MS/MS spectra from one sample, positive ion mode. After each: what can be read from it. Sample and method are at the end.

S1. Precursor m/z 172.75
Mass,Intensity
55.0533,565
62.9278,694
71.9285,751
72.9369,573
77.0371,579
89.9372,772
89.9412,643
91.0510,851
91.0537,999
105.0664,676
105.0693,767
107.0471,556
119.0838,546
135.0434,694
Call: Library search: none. No formula scored well. Elutes at 27.5 min.

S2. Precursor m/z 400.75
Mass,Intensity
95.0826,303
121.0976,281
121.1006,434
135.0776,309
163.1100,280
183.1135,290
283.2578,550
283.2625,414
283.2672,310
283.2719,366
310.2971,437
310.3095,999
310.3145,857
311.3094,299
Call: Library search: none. No formula scored well. Low-mass fragments fit 121.0976 C4H13N2O2+. Elutes at 27.5 min.

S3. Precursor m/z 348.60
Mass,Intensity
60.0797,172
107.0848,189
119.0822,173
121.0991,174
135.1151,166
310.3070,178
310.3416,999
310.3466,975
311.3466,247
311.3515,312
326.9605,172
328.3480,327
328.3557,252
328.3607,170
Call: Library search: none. No formula scored well. Elutes at 27.5 min.

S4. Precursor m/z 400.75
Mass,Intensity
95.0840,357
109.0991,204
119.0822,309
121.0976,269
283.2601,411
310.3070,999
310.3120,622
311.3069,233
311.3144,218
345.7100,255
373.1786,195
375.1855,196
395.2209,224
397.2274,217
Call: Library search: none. No formula scored well. Low-mass fragments fit 121.0976 C4H13N2O2+. Elutes at 27.5 min.

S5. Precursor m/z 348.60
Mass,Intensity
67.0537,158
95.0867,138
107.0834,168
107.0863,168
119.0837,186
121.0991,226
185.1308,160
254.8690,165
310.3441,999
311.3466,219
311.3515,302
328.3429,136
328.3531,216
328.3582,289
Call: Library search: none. No formula scored well. Elutes at 27.5 min.

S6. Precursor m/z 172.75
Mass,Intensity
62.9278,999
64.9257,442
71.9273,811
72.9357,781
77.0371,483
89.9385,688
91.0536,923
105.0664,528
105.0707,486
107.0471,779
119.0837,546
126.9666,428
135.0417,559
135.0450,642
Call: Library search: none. No formula scored well. Elutes at 27.5 min.

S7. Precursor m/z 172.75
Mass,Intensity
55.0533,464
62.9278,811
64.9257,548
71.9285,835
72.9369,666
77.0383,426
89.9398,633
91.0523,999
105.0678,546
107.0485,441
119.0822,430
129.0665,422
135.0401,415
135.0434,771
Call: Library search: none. No formula scored well. Elutes at 27.5 min.

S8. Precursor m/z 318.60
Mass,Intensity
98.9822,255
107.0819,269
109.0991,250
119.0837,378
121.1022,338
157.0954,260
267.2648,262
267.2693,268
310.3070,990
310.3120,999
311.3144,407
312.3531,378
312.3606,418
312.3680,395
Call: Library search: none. No formula scored well. Low-mass fragments fit 107.0819 C3H11N2O2+. Elutes at 27.5 min.

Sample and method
Species named by the depositors: Water
Preparation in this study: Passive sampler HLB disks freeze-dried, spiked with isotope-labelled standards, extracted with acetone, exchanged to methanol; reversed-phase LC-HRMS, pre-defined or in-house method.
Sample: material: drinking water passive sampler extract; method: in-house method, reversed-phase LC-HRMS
Keywords: Network
